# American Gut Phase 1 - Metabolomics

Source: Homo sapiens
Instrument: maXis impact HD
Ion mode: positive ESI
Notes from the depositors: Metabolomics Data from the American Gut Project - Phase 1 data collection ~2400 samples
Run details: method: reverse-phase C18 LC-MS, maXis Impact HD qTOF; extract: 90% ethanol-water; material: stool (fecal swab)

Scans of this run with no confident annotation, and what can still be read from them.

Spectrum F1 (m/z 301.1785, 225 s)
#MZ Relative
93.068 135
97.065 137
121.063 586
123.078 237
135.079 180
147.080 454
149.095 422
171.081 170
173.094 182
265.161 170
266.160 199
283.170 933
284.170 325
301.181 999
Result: Small ions: 97.065 C6H9O+. No confident formula. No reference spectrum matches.

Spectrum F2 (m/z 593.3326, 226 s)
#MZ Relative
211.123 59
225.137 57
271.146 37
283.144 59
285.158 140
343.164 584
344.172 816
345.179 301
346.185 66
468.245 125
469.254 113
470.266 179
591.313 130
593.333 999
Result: Ion C33H45N4O6+, likely [M+H]+ of C33H44N4O6; structure open. Class: Tetrapyrroles and derivatives.
Possible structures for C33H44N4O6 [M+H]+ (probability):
CCC1=C(C)C(=O)NC1CC1=NC(=Cc2[nH]c(CC3NC(=O)C(CC)C3C)c(C)c2CCC(=O)O)C(CCC(=O)O)=C1C (in silico): 0.12
CCC=C(C)C(Cc1[nH]c(C=C2N=C(CC3NC(=O)C(C)=C3CC)C(C)=C2CCC(=O)O)c(CCC(=O)O)c1C)NC=O: 0.04
none of these: 0.84
Annotated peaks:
211.123: C14H15N2+
271.146: C21H19+
283.144: C17H19N2O2+
285.158: C17H21N2O2+
343.164: C19H23N2O4+
344.172: C19H24N2O4+•
345.179: C19H25N2O4+
469.254: C26H35N3O5+•
593.333: C33H45N4O6+ precursor

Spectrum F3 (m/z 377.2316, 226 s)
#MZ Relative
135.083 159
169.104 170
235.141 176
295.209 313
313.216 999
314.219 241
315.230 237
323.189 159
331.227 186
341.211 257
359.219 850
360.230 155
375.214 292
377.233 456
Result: The ion is C22H33O5+.

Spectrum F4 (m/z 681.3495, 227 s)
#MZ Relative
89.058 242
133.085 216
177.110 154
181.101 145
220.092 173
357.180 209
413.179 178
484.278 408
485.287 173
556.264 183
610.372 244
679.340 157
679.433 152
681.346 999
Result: Small ions: 133.085 C6H13O3+. No confident formula. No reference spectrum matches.

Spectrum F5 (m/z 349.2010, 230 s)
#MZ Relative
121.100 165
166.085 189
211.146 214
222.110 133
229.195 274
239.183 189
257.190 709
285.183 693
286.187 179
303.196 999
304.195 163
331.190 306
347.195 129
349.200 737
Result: Ion C20H29O5+, likely [M+H]+ of C20H28O5; structure open.

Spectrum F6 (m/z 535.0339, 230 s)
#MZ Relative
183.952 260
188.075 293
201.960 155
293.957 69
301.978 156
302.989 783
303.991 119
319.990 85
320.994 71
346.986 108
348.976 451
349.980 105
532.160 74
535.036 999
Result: Tentative formulas, best first: C14H21N2O16P2+ (score 0.18, explains 76%). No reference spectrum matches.

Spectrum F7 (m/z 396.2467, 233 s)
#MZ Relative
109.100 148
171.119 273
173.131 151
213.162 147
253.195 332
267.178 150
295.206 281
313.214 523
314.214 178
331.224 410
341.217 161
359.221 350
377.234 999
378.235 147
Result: No confident formula. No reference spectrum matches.

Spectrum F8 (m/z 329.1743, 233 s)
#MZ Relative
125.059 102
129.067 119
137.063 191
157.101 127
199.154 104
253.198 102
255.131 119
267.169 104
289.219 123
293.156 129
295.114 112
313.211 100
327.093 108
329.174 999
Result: Ion formula probably C20H25O4+.

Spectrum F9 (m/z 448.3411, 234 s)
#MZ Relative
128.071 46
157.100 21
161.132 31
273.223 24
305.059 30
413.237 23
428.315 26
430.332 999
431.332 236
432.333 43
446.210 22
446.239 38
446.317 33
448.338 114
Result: Ion formula probably C27H46NO4+. Class: Steroids and steroid derivatives. A better scan would help confirm this.
Annotated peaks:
430.332: C27H44NO3+
448.338: C27H46NO4+ precursor

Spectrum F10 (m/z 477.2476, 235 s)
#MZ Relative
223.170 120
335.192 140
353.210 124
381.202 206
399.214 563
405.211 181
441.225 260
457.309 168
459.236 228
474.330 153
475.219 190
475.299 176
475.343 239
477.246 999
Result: Ion formula probably C26H37O8+.

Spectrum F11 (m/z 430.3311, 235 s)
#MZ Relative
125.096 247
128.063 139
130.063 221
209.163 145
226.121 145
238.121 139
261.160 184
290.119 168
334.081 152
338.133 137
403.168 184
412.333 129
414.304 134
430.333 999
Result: Ion formula probably C27H44NO3+.

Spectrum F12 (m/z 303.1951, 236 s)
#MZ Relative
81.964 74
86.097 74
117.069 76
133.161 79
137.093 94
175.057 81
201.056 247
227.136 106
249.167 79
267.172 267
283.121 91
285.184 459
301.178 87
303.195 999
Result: Mass differences fit H2O to 285.184. Small ions: 117.069 C9H9+. No confident formula. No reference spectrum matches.

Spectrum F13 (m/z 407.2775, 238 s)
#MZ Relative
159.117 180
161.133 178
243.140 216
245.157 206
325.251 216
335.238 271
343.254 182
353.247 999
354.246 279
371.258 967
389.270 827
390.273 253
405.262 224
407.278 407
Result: Ion C24H39O5+, likely [M+H]+ of C24H38O5; structure open.

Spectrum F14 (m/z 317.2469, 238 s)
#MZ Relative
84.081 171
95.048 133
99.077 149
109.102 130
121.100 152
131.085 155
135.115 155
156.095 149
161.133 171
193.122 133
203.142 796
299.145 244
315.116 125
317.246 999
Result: Small ions: 131.085 C10H11+, 84.081 C5H10N+. No confident formula. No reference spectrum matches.

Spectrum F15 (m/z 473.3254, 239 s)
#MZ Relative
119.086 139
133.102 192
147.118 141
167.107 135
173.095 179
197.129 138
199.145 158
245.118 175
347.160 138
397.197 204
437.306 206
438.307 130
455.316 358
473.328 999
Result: Ion formula probably C29H45O5+.
